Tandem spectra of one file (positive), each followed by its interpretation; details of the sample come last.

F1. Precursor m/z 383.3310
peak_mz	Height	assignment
69.0447	79
81.0697	148	C6H9+
85.9878	31
95.0855	70	C7H11+
157.1011	52	C12H13+
185.0394	35
252.8393	31
280.1725	32
308.7685	33
383.3312	1000	C27H43O+ precursor
ID: Tentative composition C27H43O+. tR 12.8 min.
Chance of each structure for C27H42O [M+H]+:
3,5-cholestadien-7-one, CC(C)CCCC(C)C1CCC2C3C(=O)C=C4C=CCCC4(C)C3CCC12C (0.30)
CC(C)CCCC(C)C1CCC2C3C(C=O)=C4C=CCCC4(C)C3CCC12C (0.07)
something else (0.63)

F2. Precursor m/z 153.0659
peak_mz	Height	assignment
53.0385	89	C4H5+
55.9488	17
67.0416	29
78.0339	19	C5H4N+ loss of C2H5NO2
80.0494	130	C5H6N+ loss of C2H3NO2
82.0650	22	C5H8N+ loss of C2HNO2
84.0442	26	C4H6NO+ loss of C3H3NO
92.0494	340	C6H6N+ loss of CH3NO2
96.0444	43	C5H6NO+ loss of C2H3NO
108.0444	123	C6H6NO+ loss of CH3NO
110.0600	102	C6H8NO+ loss of HNCO
112.8753	16
122.0238	22	C6H4NO2+ loss of CH5N
126.0550	191	C6H8NO2+ loss of HCN
136.0392	37	C7H6NO2+ loss of NH3
146.9149	20
153.0659	1000	C7H9N2O2+ precursor
ID: Likely N1-Methyl-4-pyridone-3-carboxamide, Cn1ccc(=O)c(C(N)=O)c1 (C7H8N2O2, [M+H]+). Class: Pyridines and derivatives. tR 12.8 min.
Chance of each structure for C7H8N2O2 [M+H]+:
N1-Methyl-4-pyridone-3-carboxamide, Cn1ccc(=O)c(C(N)=O)c1 (0.76)
N1-Methyl-2-pyridone-5-carboxamide, Cn1cc(C(N)=O)ccc1=O (0.19)
something else (0.05)

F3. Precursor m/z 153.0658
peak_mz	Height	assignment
53.0385	72	C4H5+
59.0684	25
61.0936	15
73.9124	20
80.0494	86	C5H6N+ loss of C2H3NO2
82.0650	18	C5H8N+ loss of C2HNO2
84.0446	18	C4H6NO+ loss of C3H3NO
91.8697	17
92.0494	360	C6H6N+ loss of CH3NO2
95.0130	30	C5H3O2+ loss of C2H6N2
96.0443	48	C5H6NO+ loss of C2H3NO
106.9581	14
107.0601	21	C6H7N2+ loss of CH2O2
108.0443	110	C6H6NO+ loss of CH3NO
110.0600	125	C6H8NO+ loss of HNCO
126.0550	148	C6H8NO2+ loss of HCN
135.0556	25	C7H7N2O+ loss of H2O
135.0915	22
136.0396	30	C7H6NO2+ loss of NH3
147.0757	18
153.0660	1000	C7H9N2O2+ precursor
ID: Likely N1-Methyl-4-pyridone-3-carboxamide, Cn1ccc(=O)c(C(N)=O)c1 (C7H8N2O2, [M+H]+). Class: Pyridines and derivatives. tR 13.0 min.
Chance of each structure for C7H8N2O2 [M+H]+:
N1-Methyl-4-pyridone-3-carboxamide, Cn1ccc(=O)c(C(N)=O)c1 (0.76)
N1-Methyl-2-pyridone-5-carboxamide, Cn1cc(C(N)=O)ccc1=O (0.19)
something else (0.05)

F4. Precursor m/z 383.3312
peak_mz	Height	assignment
69.0447	55
81.0697	112	C6H9+
83.0856	33	C6H11+
86.0726	23
92.9246	22
93.0698	30	C7H9+
95.0853	45	C7H11+
101.1273	24
104.9690	26
192.9276	24
306.7921	27
383.3312	1000	C27H43O+ precursor
ID: Tentative composition C27H43O+. A better scan would help confirm this. tR 13.0 min.
Chance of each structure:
7alpha,25-dihydroxycholesterol, CC(CCCC(C)(C)O)C1CCC2C3C(O)C=C4CC(O)CCC4(C)C3CCC12C as [M+H-2H2O]+ (0.29)
CC(C)CCCC(C)C1CCC2C3C(C=O)=C4C=CCCC4(C)C3CCC12C as [M+H]+ (0.03)
something else (0.68)

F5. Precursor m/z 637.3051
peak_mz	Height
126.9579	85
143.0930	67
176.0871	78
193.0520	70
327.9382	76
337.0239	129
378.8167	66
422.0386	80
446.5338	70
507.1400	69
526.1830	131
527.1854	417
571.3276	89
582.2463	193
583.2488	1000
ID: Tentative composition C33H51O8P2+. A better scan would help confirm this. Much of the strong signal is not assigned to this ion. tR 13.0 min.

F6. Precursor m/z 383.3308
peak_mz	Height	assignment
69.0447	62
79.0540	37	C6H7+
81.0697	147	C6H9+
95.0854	68	C7H11+
107.0486	34	C7H7O+
109.1009	56	C8H13+
109.9185	34
149.8260	30
174.7961	33
242.0023	33
256.9077	35
383.3312	1000	C27H43O+ precursor
ID: Tentative composition C27H43O+. tR 13.0 min.
Chance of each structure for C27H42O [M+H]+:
3,5-cholestadien-7-one, CC(C)CCCC(C)C1CCC2C3C(=O)C=C4C=CCCC4(C)C3CCC12C (0.27)
something else (0.73)

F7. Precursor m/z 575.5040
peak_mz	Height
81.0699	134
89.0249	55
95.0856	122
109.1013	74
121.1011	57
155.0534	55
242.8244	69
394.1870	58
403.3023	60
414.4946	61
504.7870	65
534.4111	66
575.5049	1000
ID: Tentative composition C37H67O4+. The call may need more than this one scan. tR 13.1 min.

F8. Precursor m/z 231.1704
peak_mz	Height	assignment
55.0542	57	C4H7+
60.0173	33
62.0376	31
69.0697	95	C5H9+
70.1038	40
72.0806	482	C4H10N+
86.0963	1000	C5H12N+
90.0071	42
220.1817	36
231.1710	42	C11H23N2O3+ precursor
ID: Tentatively H-Ile-Val-OH, CCC(C)C(N)C(=O)NC(C(=O)O)C(C)C or a related isomer (C11H22N2O3, [M+H]+). Class: Carboxylic acids and derivatives. tR 13.1 min.
Chance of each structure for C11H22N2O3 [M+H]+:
H-Ile-Val-OH, CCC(C)C(N)C(=O)NC(C(=O)O)C(C)C (0.29)
Leucylvaline, CC(C)CC(N)C(=O)NC(C(=O)O)C(C)C (0.06)
something else (0.65)

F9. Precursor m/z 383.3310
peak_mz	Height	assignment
69.0446	89
81.0698	111	C6H9+
95.0856	44	C7H11+
109.1014	35	C8H13+
231.8842	30
249.7618	31
295.0942	32
383.3313	1000	C27H43O+ precursor
ID: Tentative composition C27H43O+. A better scan would help confirm this. tR 13.1 min.
Chance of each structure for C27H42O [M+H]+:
3,5-cholestadien-7-one, CC(C)CCCC(C)C1CCC2C3C(=O)C=C4C=CCCC4(C)C3CCC12C (0.21)
CC(C)CCCC(C)C1CCC2C3C(C=O)=C4C=CCCC4(C)C3CCC12C (0.05)
something else (0.74)

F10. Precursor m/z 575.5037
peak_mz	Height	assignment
81.0698	94	C6H9+
95.0854	141	C7H11+
100.0005	56
137.0968	50	C9H13O+
196.0975	52
360.0417	52
439.5329	68
554.5127	50
575.5046	1000	C37H67O4+ precursor
ID: Tentative composition C37H67O4+. tR 13.1 min.

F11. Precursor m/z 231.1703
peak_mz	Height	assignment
55.0542	75	C4H7+
69.0698	95	C5H9+
72.0806	436	C4H10N+
86.0963	1000	C5H12N+
90.9949	35
113.0350	37
126.0913	56	C7H12NO+
179.1850	30
192.2325	32
198.8789	35
231.1707	46	C11H23N2O3+ precursor
ID: Tentatively H-Ile-Val-OH, CCC(C)C(N)C(=O)NC(C(=O)O)C(C)C or a related isomer (C11H22N2O3, [M+H]+). Class: Carboxylic acids and derivatives. tR 13.2 min.
Chance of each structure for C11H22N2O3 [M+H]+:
H-Ile-Val-OH, CCC(C)C(N)C(=O)NC(C(=O)O)C(C)C (0.28)
Leucylvaline, CC(C)CC(N)C(=O)NC(C(=O)O)C(C)C (0.06)
something else (0.66)

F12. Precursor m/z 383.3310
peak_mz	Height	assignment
69.0446	89
71.0855	31	C5H11+
81.0698	155	C6H9+
83.0857	37	C6H11+
95.0855	60	C7H11+
107.0495	50	C7H7O+
109.1012	29	C8H13+
119.0855	31	C9H11+
157.1008	32	C12H13+
163.8693	31
196.0112	29
383.3315	1000	C27H43O+ precursor
ID: C27H43O+; most likely C27H42O as [M+H]+. No structure assigned. Class: Steroids and steroid derivatives. tR 13.2 min.
Chance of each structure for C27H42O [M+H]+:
3,5-cholestadien-7-one, CC(C)CCCC(C)C1CCC2C3C(=O)C=C4C=CCCC4(C)C3CCC12C (0.27)
CC(C)CCCC(C)C1CCC2C3=CC=C4CC(=O)CCC4(C)C3CCC21C (0.15)
something else (0.58)

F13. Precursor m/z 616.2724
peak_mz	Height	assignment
95.0489	95	C6H7O+
97.0689	47
105.0334	1000	C7H5O+
173.9073	57
269.2348	61
421.1450	143
477.2089	224	C29H33O4S+
599.2476	122	C36H39O6S+ loss of NH3
ID: C36H42NO6S+; most likely C36H38O6S as [M+NH4]+. No structure assigned. tR 13.3 min.

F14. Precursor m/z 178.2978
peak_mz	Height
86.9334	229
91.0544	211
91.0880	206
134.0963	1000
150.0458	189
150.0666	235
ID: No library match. No confident formula. tR 13.3 min.

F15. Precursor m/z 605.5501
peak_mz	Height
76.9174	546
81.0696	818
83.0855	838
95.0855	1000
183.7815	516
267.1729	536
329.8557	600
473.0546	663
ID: Tentative composition C39H73O4+. tR 13.3 min.

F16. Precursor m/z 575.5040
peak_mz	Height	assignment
81.0699	88	C6H9+
83.0855	61	C6H11+
95.0854	133	C7H11+
95.0885	39
107.0852	38	C8H11+
109.1010	48	C8H13+
111.9080	38
115.8545	42
148.8776	33
175.1066	40
231.8118	37
575.5043	1000	C37H67O4+ precursor
ID: Tentative composition C37H67O4+. tR 13.3 min.

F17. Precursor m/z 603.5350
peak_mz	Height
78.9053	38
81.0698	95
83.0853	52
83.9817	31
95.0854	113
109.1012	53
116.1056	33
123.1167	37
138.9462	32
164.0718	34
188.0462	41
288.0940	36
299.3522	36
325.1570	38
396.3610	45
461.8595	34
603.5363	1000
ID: Tentative composition C39H71O4+. tR 13.3 min.

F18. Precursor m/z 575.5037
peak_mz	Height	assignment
75.0274	20
81.0697	87	C6H9+
82.9141	22
83.0852	31	C6H11+
83.1135	22
95.0853	83	C7H11+
107.0855	30	C8H11+
109.1009	53	C8H13+
178.0903	20
201.0875	27
214.0067	22
242.1134	23
308.6918	21
468.5105	23
498.5701	22
575.5033	1000	C37H67O4+ precursor
ID: Tentative composition C37H67O4+. tR 13.4 min.

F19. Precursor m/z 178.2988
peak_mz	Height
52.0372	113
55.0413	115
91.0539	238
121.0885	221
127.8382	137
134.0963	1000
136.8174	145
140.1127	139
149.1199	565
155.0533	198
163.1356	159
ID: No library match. No confident formula. tR 13.4 min.

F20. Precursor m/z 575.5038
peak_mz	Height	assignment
81.0696	102	C6H9+
83.0852	31	C6H11+
85.1008	21	C6H13+
95.0853	119	C7H11+
109.1009	48	C8H13+
121.1010	31	C9H13+
123.1168	48	C9H15+
132.8498	21
135.1166	28	C10H15+
263.2365	25	C18H31O+
270.0766	21
302.0110	19
342.1143	18
571.8399	21
575.5035	1000	C37H67O4+ precursor
ID: Tentative composition C37H67O4+. A better scan would help confirm this. tR 13.4 min.

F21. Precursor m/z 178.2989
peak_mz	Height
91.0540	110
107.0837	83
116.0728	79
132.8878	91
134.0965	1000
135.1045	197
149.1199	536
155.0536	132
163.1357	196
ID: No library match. No confident formula. tR 13.5 min.

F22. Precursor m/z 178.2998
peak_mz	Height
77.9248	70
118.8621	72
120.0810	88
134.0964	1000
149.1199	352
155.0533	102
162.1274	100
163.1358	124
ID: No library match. No confident formula. tR 13.5 min.

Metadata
Organism: Bifidobacterium longum
MS platform: Orbitrap Fusion Lumos
Preparation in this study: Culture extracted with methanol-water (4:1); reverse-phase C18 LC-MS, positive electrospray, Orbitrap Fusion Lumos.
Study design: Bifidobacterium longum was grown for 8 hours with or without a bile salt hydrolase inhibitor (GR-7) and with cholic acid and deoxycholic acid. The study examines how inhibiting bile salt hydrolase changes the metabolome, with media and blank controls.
Run details: material: culture; method: C18 reverse phase, positive ESI, Orbitrap Fusion Lumos; extract: methanol-water (4:1); time: 8 hours; treatment: GR-7 (bile salt hydrolase inhibitor) with cholic acid and deoxycholic acid
Title: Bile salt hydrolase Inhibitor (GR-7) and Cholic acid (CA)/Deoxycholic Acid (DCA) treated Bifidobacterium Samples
